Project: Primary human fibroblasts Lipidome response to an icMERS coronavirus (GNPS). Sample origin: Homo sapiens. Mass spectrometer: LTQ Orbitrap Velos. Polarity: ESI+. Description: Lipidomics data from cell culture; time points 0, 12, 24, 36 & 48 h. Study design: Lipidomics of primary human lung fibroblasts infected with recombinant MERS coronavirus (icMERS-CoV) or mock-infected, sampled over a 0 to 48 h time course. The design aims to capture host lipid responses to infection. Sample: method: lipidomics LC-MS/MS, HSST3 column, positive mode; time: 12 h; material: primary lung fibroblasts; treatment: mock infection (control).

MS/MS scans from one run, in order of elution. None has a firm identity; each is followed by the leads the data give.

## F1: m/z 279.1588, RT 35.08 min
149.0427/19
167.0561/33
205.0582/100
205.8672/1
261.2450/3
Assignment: Composition C16H23O4+; not identified further. A better scan would help confirm this. Some main peaks are unassigned, so the spectrum may be mixed.

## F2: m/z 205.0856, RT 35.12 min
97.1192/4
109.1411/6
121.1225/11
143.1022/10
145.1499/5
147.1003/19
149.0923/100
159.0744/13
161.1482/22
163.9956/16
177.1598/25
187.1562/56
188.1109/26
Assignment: Composition C12H13O3+; not identified further. A better scan would help confirm this. Some main peaks are unassigned, so the spectrum may be mixed.

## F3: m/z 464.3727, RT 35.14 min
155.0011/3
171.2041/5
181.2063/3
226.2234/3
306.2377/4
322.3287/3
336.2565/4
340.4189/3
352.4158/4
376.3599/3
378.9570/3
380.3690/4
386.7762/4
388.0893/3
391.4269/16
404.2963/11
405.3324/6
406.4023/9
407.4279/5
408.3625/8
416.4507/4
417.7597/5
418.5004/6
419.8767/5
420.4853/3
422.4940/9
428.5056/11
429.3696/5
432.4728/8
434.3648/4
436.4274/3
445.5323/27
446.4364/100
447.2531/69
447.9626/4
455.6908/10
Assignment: Ion formula probably C28H50NO4+. A better scan would help confirm this.

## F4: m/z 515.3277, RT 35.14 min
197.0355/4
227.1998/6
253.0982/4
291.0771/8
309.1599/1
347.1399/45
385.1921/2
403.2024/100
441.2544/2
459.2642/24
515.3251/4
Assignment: Peaks explained: 403.2024 C23H32O4P+, 347.1399 C19H24O4P+. Ion C31H48O4P+, likely [M+H]+ of C31H47O4P; structure open. Estimated probability 0.85.

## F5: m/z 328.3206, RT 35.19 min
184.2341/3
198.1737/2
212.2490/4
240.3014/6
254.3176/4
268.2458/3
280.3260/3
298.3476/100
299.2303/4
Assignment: Ion formula probably C20H42NO2+.

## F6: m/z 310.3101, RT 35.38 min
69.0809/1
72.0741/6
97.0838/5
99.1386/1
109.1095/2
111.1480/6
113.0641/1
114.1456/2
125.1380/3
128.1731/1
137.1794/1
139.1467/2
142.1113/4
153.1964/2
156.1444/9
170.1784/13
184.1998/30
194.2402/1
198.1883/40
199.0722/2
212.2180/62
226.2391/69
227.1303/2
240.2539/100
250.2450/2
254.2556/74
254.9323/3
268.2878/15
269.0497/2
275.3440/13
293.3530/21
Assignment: Ion formula probably C20H40NO+. A better scan would help confirm this. Some main peaks are unassigned, so the spectrum may be mixed.

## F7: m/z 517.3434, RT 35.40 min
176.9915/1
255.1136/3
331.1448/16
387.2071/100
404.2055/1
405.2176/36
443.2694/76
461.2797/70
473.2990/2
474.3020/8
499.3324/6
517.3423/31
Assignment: Candidate ion formulas, none certain: C33H45N2O3+ (score 0.26, explains 94%). Losses from the precursor: C4H8 to 461.2797.

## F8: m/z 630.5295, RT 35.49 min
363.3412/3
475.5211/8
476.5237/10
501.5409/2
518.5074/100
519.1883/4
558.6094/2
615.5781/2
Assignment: Candidate ion formulas, none certain: C36H72NO7+ (score 0.35, explains 55%).

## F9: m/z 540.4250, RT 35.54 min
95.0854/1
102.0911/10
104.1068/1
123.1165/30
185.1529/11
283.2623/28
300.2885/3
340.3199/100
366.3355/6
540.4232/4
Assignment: Fragments: 340.3199 C21H42NO2+, 123.1165 C9H15+. Ion C31H58NO6+, likely [M+H]+ of C31H57NO6; structure open. Estimated probability 0.79.
Possible structures for C31H57NO6 [M+H]+ (probability): CCCCCCCCCCCCCCCC(=O)OCCN1C(C)(C)CC(OC(=O)CCC(=O)O)CC1(C)C (in silico) (0.23); something else (0.77)

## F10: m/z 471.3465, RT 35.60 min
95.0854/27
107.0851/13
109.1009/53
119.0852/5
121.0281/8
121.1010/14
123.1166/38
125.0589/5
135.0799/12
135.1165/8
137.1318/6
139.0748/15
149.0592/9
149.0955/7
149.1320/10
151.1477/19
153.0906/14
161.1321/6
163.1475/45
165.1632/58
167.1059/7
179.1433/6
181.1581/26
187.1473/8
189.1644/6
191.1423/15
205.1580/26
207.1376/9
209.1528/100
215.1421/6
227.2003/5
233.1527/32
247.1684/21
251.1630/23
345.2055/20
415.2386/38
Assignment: Ion C30H47O4+, likely [M+H]+ of C30H46O4; structure open. Estimated probability 0.81.

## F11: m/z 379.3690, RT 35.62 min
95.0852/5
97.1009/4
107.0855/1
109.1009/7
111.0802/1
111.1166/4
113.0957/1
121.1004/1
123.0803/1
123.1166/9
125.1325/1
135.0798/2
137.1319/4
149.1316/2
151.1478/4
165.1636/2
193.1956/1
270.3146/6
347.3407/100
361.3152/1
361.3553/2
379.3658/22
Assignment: Fragments: 347.3407 C23H43N2+, 123.1166 C9H15+, 109.1009 C8H13+. Ion formula probably C24H47N2O+. Estimated probability 0.66.

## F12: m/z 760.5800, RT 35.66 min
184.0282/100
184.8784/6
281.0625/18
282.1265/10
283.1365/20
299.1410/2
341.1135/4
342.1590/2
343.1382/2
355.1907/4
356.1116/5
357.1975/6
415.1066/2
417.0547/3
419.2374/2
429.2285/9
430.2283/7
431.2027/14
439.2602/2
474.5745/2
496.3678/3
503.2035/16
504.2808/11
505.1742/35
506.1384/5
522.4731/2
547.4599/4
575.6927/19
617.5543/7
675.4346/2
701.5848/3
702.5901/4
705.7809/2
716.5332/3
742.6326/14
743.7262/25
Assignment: Ion formula probably C42H83NO8P+. A better scan would help confirm this.

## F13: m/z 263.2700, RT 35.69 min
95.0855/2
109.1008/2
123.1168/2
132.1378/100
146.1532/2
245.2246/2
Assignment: Ion formula probably C14H35N2O2+. Estimated probability 0.74.

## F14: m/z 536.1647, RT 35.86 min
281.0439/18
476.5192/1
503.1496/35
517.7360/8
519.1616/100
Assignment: Likely siloxane background ion. A better scan would help confirm this. Estimated probability 0.93.

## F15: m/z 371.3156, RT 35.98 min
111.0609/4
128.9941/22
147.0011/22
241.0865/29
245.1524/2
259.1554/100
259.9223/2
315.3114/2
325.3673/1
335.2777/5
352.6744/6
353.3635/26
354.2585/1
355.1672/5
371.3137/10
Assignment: Composition C22H43O4+; not identified further. A better scan would help confirm this. Some main peaks are unassigned, so the spectrum may be mixed.

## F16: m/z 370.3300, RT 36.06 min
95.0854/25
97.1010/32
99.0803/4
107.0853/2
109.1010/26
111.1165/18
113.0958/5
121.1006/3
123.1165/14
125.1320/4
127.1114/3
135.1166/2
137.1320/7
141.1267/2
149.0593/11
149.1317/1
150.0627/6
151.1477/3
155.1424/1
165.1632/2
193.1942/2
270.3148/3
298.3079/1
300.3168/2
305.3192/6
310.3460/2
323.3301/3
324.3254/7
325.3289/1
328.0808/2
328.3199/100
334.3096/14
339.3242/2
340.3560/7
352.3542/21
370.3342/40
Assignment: Main product ions: 328.3199 C20H42NO2+, 109.1010 C8H13+, 97.1010 C7H13+. Ion C22H44NO3+, likely [M+H]+ of C22H43NO3; structure open. Estimated probability 0.80.
